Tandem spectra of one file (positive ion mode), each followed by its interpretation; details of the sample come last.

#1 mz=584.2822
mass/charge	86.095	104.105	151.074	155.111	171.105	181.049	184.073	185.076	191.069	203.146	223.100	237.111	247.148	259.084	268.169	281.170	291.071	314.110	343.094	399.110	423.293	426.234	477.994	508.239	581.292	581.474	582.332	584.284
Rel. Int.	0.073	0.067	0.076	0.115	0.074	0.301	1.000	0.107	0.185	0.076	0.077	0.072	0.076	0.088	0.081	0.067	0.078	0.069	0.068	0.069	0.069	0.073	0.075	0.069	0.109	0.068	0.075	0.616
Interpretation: Small ions: 86.095 C5H12N+. No confident formula. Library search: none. RT 3.6 min.

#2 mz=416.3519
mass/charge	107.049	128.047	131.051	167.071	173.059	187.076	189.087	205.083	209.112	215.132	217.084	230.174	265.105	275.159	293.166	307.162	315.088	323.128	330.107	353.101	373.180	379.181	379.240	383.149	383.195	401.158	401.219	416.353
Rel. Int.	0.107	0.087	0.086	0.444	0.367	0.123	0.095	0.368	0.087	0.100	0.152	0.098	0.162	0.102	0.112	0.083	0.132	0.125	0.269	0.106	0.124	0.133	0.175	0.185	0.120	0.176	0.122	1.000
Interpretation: Best ion formula, uncertain: C27H46NO2+. Some main peaks are unassigned, so the spectrum may be mixed. RT 3.7 min.

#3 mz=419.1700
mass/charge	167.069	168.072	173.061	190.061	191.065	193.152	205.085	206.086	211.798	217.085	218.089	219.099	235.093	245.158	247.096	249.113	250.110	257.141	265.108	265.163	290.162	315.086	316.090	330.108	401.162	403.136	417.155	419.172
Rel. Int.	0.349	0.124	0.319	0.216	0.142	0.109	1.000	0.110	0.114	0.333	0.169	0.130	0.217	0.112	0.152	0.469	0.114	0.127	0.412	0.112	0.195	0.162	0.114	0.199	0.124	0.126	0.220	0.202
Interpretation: Tentatively syringaresinol, COc1cc(C2OCC3C(c4cc(OC)c(O)c(OC)c4)OCC23)cc(OC)c1O (C22H26O8, [M+H]+). Likely class: Furanoid lignans. Confidence 0.62. RT 2.8 min.
Peak formulas, by exact mass: m/z 167.069 C9H11O3+; m/z 190.061 C11H10O3+•; m/z 205.085 C12H13O3+; m/z 217.085 C13H13O3+; m/z 219.099 C13H15O3+; m/z 247.096 C14H15O4+; m/z 249.113 C14H17O4+; m/z 265.108 C14H17O5+; m/z 315.086 C17H15O6+; m/z 330.108 C18H18O6+•; m/z 403.136 C21H23O8+ loss of CH4; m/z 419.172 C22H27O8+ (precursor)
Structure candidates for C22H26O8 [M+H]+, most likely first: syringaresinol, COc1cc(C2OCC3C(c4cc(OC)c(O)c(OC)c4)OCC23)cc(OC)c1O, p=0.62; none of these, p=0.38

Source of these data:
Species: Homo sapiens
Mass spectrometer: maXis
Preparation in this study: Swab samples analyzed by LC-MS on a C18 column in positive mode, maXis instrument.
Method: C18 column, positive mode, maXis
Material: skin swab, eye
Data set: Surferbiome London
